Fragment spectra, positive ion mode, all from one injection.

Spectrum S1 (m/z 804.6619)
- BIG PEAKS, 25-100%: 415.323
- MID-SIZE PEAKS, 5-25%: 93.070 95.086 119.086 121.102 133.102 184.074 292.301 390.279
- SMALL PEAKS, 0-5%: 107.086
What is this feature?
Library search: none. No confident formula. By mass alone: 133.102 C10H13+, 121.102 C9H13+, 119.086 C9H11+, 95.086 C7H11+, 93.070 C7H9+. tR 21.9 min.

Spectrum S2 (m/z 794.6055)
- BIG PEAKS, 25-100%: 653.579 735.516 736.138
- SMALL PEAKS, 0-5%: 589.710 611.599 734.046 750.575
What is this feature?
Composition C44H86NNaO7P+; not identified further. This scan alone may not settle the call. tR 21.9 min.

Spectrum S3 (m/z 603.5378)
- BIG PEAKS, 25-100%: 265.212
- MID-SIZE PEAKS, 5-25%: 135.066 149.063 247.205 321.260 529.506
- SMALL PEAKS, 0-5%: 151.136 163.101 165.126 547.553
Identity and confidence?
Tentative composition C39H71O4+. This scan alone may not settle the call. Much of the strong signal is not assigned to this ion. tR 21.3 min.

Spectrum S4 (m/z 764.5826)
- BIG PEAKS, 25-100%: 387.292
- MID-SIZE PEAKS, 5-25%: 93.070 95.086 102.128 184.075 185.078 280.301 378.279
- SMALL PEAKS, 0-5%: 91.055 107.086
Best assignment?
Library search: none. No confident formula. By mass alone: 102.128 C6H16N+, 95.086 C7H11+, 93.070 C7H9+. tR 21.4 min.

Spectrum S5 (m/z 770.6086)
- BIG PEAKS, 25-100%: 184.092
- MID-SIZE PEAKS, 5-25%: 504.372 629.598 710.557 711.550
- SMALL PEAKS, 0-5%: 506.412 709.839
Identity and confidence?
Tentative composition C44H85NO7P+. Much of the strong signal is not assigned to this ion. tR 21.7 min.

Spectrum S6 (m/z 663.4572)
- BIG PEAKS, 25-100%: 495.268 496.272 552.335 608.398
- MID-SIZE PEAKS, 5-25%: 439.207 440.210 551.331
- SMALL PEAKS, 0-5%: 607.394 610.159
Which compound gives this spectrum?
Likely Tris(2,4-di-tert-butylphenyl)phosphate, CC(C)(C)c1ccc(OP(=O)(Oc2ccc(C(C)(C)C)cc2C(C)(C)C)Oc2ccc(C(C)(C)C)cc2C(C)(C)C)c(C(C)(C)C)c1 (C42H63O4P, [M+H]+). tR 21.4 min.

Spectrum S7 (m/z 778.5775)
- BIG PEAKS, 25-100%: 415.323 [C27H43O3+]
- MID-SIZE PEAKS, 5-25%: 93.070 [C7H9+] 95.086 [C7H11+] 107.086 [C8H11+] 121.102 [C9H13+] 266.286 [C18H36N+] 364.263 [C18H39NO4P+] 387.291 [C25H39O3+] 637.559 [C43H73O3+]
- SMALL PEAKS, 0-5%: 119.086 [C9H11+]
Annotation?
A weak lead: PE O-40:6, C45H80NO7P, [M+H]+. tR 21.9 min.

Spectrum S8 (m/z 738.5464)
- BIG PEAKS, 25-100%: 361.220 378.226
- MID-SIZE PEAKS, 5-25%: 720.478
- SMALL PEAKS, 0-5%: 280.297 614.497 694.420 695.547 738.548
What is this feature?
Tentative composition C42H77NO7P+. tR 21.3 min.

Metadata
Source: Homo sapiens
MS platform: LTQ Orbitrap Velos
Preparation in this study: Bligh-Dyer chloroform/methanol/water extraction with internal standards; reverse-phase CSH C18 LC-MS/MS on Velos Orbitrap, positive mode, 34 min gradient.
Treatment: viral protein NSP4 plasmid
Strain: HEK293T
Time: 48 h
Material: cells
Study: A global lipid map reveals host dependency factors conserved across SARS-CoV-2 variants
